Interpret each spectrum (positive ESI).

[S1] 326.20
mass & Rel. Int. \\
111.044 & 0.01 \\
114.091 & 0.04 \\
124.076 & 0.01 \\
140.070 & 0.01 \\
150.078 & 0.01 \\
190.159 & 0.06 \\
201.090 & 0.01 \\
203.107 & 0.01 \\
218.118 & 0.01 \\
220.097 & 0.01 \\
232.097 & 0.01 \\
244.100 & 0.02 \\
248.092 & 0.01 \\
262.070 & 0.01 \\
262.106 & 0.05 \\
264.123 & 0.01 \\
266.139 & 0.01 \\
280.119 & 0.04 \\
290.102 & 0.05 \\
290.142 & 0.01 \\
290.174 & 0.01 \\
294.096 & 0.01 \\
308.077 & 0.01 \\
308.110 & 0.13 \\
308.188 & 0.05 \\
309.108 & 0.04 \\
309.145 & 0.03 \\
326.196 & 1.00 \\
By mass alone: 150.078 C6H8N5+, 124.076 C7H10NO+, 114.091 C6H12NO+. No formula scored well. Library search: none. Elutes at 2.7 min.

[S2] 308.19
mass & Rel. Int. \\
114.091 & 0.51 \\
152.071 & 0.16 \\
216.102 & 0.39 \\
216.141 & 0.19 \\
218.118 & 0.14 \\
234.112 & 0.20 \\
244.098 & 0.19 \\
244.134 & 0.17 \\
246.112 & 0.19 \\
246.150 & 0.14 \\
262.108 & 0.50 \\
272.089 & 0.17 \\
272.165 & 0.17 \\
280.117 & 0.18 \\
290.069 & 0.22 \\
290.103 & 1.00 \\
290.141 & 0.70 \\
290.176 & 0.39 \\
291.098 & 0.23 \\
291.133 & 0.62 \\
By mass alone: 114.091 C6H12NO+. No formula scored well. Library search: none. Elutes at 2.6 min.

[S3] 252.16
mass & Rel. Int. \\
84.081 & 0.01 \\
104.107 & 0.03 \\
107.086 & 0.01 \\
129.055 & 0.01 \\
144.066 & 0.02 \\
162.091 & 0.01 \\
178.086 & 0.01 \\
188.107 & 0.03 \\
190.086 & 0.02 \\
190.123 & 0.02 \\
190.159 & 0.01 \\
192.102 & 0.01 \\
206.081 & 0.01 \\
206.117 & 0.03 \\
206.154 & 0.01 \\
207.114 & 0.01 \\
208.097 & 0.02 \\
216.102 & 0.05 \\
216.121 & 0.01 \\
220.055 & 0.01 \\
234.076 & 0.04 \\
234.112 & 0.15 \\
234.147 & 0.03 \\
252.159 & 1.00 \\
By mass alone: 144.066 C6H10NO3+, 104.107 C5H14NO+. Possible markers: 104.107 (choline). No formula scored well. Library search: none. Elutes at 2.8 min.

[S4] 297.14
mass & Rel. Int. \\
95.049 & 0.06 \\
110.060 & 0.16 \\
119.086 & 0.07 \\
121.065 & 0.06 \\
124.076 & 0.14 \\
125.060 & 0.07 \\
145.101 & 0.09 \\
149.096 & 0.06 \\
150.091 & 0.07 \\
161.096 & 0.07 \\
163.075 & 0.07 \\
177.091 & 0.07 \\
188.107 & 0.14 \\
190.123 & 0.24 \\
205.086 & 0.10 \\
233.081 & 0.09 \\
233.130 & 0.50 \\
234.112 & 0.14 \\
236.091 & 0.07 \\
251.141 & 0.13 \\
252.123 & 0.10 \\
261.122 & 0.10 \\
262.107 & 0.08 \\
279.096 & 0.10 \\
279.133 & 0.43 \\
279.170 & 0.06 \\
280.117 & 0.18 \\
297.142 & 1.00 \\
Reads as calcium adduct ion (CaC9H27N3O3S+). Elutes at 2.7 min.

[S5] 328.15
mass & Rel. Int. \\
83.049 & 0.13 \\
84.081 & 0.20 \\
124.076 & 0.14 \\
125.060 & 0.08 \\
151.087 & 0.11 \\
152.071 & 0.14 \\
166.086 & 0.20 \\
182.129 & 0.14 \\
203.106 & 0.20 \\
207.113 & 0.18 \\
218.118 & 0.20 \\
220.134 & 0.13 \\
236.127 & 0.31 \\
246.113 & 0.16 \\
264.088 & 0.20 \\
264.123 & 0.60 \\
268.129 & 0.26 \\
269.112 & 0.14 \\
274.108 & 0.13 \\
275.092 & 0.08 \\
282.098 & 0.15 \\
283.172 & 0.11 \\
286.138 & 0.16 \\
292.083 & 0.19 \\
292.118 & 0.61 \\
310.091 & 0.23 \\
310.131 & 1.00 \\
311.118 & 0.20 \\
By mass alone: 152.071 C8H10NO2+, 151.087 C8H11N2O+, 125.060 C7H9O2+, 124.076 C7H10NO+, 84.081 C5H10N+, 83.049 C5H7O+. Possible markers: 84.081 (lysine or pipecolate immonium). No formula scored well. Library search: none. Elutes at 2.6 min.

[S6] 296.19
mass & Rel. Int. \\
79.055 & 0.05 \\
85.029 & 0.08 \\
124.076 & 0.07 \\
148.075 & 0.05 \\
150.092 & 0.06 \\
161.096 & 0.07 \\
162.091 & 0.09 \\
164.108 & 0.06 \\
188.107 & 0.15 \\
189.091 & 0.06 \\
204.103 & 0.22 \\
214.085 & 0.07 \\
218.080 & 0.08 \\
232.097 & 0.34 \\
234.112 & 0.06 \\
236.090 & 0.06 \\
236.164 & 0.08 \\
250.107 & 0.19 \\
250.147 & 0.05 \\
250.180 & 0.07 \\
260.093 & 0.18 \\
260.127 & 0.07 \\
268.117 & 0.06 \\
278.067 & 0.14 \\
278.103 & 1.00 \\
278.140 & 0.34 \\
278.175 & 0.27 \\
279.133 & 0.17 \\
By mass alone: 85.029 C4H5O2+, 79.055 C6H7+. No formula scored well. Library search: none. Elutes at 2.7 min.

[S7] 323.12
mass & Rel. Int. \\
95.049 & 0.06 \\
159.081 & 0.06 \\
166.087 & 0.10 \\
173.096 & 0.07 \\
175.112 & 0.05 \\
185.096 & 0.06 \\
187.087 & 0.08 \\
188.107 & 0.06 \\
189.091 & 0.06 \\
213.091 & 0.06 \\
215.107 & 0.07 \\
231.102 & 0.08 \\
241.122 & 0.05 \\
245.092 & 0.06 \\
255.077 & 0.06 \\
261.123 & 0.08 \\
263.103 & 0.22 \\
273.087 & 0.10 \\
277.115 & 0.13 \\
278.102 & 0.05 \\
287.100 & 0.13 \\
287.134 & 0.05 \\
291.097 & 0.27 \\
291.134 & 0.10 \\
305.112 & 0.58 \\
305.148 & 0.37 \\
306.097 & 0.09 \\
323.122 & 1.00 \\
By mass alone: 95.049 C6H7O+. No formula scored well. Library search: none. Elutes at 2.7 min.

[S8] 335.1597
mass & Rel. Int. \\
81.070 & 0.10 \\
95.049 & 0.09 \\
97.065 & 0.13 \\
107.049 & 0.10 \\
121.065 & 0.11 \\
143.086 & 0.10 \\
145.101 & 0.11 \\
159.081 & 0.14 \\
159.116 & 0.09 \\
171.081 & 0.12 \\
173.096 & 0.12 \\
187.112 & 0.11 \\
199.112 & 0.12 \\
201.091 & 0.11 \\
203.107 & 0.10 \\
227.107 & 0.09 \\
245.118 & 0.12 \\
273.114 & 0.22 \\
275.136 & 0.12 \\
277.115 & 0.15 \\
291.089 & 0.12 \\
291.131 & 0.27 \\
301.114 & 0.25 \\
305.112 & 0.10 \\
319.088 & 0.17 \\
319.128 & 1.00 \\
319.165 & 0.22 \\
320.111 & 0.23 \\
Reads as calcium adduct ion (CaC17H29NOS+). Elutes at 2.8 min.

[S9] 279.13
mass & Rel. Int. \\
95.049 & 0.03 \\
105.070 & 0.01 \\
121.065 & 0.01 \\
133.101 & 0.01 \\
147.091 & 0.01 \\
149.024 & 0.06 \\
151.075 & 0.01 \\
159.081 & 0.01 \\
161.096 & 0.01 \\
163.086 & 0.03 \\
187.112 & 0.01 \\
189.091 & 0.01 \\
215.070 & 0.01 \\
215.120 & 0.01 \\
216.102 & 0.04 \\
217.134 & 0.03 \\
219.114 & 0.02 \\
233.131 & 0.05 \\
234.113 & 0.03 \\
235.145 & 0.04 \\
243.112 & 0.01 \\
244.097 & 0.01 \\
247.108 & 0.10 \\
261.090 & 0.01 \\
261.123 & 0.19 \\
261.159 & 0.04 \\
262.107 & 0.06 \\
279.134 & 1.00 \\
By mass alone: 121.065 C8H9O+, 105.070 C8H9+, 95.049 C6H7O+. No formula scored well. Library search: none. Elutes at 2.6 min.

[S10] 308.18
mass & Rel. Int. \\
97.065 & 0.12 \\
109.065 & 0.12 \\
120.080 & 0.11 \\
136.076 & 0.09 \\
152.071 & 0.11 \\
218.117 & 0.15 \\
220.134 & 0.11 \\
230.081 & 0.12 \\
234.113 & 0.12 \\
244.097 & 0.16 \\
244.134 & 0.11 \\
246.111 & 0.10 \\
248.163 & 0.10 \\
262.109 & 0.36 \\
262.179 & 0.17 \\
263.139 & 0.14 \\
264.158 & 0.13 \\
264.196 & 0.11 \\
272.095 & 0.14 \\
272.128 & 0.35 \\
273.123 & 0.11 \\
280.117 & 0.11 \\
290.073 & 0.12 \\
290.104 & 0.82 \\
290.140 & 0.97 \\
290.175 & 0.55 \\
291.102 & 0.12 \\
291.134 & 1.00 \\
By mass alone: 136.076 C8H10NO+, 120.080 C8H10N+, 109.065 C7H9O+, 97.065 C6H9O+. No formula scored well. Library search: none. Elutes at 2.8 min.

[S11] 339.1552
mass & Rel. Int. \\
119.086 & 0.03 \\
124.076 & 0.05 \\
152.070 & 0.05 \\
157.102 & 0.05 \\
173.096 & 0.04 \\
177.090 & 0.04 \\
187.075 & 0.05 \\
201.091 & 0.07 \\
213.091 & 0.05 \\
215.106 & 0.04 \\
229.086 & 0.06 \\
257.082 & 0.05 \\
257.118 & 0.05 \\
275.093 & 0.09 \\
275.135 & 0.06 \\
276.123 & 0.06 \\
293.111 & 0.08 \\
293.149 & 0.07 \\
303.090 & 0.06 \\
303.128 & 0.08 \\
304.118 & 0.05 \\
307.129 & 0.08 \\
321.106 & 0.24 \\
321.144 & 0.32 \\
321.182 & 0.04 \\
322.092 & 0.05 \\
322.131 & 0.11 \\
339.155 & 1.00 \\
By mass alone: 157.102 C12H13+, 124.076 C7H10NO+, 119.086 C9H11+. No formula scored well. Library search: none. Elutes at 2.7 min.

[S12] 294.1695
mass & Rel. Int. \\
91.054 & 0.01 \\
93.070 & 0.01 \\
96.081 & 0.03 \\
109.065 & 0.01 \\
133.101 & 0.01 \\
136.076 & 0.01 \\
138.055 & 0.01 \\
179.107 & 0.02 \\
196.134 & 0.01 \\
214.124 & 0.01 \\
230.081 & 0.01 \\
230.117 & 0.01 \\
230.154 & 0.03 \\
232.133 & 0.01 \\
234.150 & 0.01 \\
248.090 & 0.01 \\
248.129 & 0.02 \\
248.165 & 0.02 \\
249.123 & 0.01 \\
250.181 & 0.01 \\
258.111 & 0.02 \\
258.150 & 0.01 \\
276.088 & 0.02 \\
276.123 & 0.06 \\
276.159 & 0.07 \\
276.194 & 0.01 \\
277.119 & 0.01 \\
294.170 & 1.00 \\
By mass alone: 138.055 C7H8NO2+, 136.076 C8H10NO+, 133.101 C10H13+, 96.081 C6H10N+, 93.070 C7H9+, 91.054 C7H7+. No formula scored well. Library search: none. Elutes at 2.8 min.

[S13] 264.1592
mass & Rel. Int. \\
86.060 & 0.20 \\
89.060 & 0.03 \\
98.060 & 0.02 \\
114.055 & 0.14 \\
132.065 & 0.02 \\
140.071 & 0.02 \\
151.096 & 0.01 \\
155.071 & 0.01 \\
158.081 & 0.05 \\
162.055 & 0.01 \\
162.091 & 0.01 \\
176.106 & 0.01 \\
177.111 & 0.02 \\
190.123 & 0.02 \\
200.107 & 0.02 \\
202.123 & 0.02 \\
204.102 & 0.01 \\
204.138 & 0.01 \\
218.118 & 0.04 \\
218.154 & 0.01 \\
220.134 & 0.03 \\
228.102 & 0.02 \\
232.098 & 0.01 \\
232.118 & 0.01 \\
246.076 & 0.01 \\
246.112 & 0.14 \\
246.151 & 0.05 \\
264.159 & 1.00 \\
By mass alone: 158.081 C7H12NO3+, 140.071 C7H10NO2+, 132.065 C5H10NO3+, 114.055 C5H8NO2+, 98.060 C5H8NO+, 89.060 C4H9O2+, 86.060 C4H8NO+. No formula scored well. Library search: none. Elutes at 2.8 min.

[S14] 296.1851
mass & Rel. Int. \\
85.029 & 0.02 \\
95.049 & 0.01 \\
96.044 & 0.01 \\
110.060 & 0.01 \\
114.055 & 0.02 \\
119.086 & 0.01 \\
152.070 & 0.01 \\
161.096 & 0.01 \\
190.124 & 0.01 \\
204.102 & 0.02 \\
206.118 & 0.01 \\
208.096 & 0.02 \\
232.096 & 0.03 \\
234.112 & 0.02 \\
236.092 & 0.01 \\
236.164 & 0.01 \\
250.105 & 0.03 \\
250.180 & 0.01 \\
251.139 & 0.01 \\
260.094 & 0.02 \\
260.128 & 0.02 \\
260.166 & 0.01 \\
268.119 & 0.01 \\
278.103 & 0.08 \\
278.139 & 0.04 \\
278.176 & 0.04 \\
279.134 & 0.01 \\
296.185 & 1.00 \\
By mass alone: 152.070 C8H10NO2+, 119.086 C9H11+, 114.055 C5H8NO2+, 110.060 C6H8NO+, 96.044 C5H6NO+, 95.049 C6H7O+, 85.029 C4H5O2+. No formula scored well. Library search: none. Elutes at 2.8 min.

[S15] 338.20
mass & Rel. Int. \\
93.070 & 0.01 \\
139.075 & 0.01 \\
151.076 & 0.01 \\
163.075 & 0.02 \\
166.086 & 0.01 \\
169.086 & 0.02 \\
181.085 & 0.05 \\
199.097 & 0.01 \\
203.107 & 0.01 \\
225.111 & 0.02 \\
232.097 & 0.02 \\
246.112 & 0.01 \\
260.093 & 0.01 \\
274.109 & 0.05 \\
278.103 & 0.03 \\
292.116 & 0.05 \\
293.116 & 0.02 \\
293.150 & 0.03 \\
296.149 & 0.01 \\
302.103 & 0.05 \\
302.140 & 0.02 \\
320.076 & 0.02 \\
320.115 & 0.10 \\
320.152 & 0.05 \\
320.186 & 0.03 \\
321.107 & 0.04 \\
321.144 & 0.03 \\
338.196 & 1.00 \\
Reads as metal adduct ion. Elutes at 2.7 min.

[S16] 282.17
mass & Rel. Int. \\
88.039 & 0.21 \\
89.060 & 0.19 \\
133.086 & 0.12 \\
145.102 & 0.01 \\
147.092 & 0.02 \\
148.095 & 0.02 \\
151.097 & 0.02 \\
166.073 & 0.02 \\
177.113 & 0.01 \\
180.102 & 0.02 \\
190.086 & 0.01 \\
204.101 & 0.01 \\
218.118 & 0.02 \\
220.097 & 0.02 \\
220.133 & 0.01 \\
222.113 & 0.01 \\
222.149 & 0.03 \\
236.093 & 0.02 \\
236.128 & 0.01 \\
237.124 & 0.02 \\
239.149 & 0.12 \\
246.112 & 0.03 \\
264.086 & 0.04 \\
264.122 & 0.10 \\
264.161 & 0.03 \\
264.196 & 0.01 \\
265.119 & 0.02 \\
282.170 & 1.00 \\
By mass alone: 151.097 C6H15O4+, 147.092 C9H11N2+, 145.102 C11H13+, 133.086 C6H13O3+, 89.060 C4H9O2+, 88.039 C3H6NO2+. Possible markers: 133.086 (polyethylene glycol unit), 89.060 (polyethylene glycol unit). No formula scored well. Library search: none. Elutes at 2.8 min.

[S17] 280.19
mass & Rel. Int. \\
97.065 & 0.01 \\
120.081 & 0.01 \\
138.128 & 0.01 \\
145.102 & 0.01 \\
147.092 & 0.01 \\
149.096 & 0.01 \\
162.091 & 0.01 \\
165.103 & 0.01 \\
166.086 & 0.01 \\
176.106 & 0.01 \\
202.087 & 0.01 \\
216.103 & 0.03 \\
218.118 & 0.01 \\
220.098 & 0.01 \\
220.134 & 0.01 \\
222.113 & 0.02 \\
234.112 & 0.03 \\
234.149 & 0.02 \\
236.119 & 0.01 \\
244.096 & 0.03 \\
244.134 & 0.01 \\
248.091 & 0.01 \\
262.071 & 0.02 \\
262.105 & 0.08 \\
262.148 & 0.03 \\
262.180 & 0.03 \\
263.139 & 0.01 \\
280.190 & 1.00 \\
By mass alone: 149.096 C10H13O+, 145.102 C11H13+, 138.128 C9H16N+, 120.081 C8H10N+, 97.065 C6H9O+. Possible markers: 120.081 (phenylalanine immonium). No formula scored well. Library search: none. Elutes at 2.8 min.

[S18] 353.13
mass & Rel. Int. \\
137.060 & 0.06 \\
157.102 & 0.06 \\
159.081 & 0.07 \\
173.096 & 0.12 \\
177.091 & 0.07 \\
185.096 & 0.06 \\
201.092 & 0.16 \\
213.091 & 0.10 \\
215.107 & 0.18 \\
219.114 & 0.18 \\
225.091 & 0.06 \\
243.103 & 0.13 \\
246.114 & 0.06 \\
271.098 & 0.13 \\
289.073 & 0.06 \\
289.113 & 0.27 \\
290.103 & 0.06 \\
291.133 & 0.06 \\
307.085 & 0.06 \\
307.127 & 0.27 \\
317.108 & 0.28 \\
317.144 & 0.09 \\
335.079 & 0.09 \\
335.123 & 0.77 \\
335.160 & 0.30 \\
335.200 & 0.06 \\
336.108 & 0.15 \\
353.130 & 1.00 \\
Reads as calcium adduct ion (CaC16H26N2O2Cl+). Elutes at 2.6 min.

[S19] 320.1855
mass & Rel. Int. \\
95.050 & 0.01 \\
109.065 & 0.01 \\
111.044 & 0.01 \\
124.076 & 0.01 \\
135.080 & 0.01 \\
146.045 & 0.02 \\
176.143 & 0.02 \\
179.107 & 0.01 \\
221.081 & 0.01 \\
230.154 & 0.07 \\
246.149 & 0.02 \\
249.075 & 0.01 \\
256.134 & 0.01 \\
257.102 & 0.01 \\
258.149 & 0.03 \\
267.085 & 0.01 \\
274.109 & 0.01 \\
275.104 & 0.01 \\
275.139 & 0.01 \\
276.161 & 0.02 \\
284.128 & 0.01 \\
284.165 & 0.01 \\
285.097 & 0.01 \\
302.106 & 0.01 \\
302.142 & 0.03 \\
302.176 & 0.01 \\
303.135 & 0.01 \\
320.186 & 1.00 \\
By mass alone: 135.080 C9H11O+, 124.076 C7H10NO+, 111.044 C6H7O2+, 109.065 C7H9O+, 95.050 C6H7O+. No formula scored well. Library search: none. Elutes at 2.7 min.

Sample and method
Source given for the study: environmental samples
MS platform: Q Exactive
This injection: material: coral reef seawater dissolved organic matter; setting: coral reef; extract: PPL solid phase extraction
Dataset: Coral Reef DOM - HRAMP
